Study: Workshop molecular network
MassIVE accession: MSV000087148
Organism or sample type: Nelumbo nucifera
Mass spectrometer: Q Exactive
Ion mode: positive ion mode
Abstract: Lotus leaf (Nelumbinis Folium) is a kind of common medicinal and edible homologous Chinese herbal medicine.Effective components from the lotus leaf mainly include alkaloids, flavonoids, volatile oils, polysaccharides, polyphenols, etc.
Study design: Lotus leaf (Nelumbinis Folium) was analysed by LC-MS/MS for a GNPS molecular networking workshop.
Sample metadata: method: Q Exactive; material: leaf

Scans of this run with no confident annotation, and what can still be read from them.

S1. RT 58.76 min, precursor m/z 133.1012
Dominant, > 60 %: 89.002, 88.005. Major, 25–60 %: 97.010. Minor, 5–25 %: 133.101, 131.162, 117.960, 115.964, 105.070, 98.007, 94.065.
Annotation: Composition C10H13+; not identified further. May be an in-source fragment. Much of the strong signal is not assigned to this ion.

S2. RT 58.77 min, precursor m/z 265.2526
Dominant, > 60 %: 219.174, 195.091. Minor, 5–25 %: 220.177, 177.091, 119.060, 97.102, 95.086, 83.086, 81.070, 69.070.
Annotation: Composition C18H33O+; not identified further. Much of the strong signal is not assigned to this ion.

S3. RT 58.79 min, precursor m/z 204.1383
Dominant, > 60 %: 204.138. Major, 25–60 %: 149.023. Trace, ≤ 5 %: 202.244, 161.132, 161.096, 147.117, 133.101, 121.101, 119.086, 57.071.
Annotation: Tentative composition C13H18NO+.

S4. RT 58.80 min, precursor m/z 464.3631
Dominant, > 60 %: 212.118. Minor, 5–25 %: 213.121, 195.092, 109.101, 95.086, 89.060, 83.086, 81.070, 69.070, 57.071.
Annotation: Small ions: 109.101 C8H13+, 95.086 C7H11+, 89.060 C4H9O2+, 83.086 C6H11+, 81.070 C6H9+, 69.070 C5H9+. Commonly read as 89.060 (polyethylene glycol unit), though other structures fit. Candidate ion formulas, none certain: C30H46N3O+ (score 0.37, explains 80%).

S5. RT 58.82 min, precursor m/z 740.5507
Dominant, > 60 %: 309.278 [C20H37O2+]. Major, 25–60 %: 219.174 [C15H23O+], 89.060 [C4H9O2+]. Minor, 5–25 %: 310.282, 133.086 [C6H13O3+], 118.050, 101.060 [C5H9O2+], 95.086 [C7H11+], 81.070 [C6H9+], 55.055 [C4H7+].
Annotation: Ion C38H78NO12+, likely [M+NH4]+ of C38H74O12; structure open. (p = 0.72).
Possible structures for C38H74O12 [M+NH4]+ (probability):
CCCCCCCCC=CCCCCCCCC(=O)OCCOCCOCCOCCOCCOCCOCCOCCOCCOCCO (in silico) 20%
other 80%

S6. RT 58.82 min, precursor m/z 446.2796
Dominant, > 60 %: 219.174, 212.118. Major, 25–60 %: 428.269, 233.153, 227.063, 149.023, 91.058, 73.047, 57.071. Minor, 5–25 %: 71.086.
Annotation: Precursor loses H2O to 428.269. Small ions: 149.023 C8H5O3+. Commonly read as 149.023 (phthalate), though other structures fit. Candidate ion formulas, none certain: C19H46NO6P2+ (score 0.16, explains 69%).

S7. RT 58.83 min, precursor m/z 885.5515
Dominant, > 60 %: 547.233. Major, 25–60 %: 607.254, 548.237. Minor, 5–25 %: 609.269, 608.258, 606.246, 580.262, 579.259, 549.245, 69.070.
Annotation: [M+H]+ of C55H72N4O6; a weak lead is Pheophytin-b, C=Cc1c(C)c2cc3nc(c4c5[nH]c(cc6nc(cc1[nH]2)C(C=O)=C6CC)c(C)c5C(=O)C4C(=O)OC)C(CCC(=O)OCC=C(C)CCCC(C)CCCC(C)CCCC(C)C)C3C or something close to it.

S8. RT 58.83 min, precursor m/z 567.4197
Dominant, > 60 %: 284.294. Major, 25–60 %: 219.174 [C15H23O+], 145.101 [C11H13+], 135.117 [C10H15+], 133.101 [C10H13+], 121.101 [C9H13+], 119.086 [C9H11+], 109.101 [C8H13+], 107.086 [C8H11+], 95.086 [C7H11+].
Annotation: Ion C40H55O2+, likely [M+H]+ of C40H54O2; structure open. (p = 0.85)
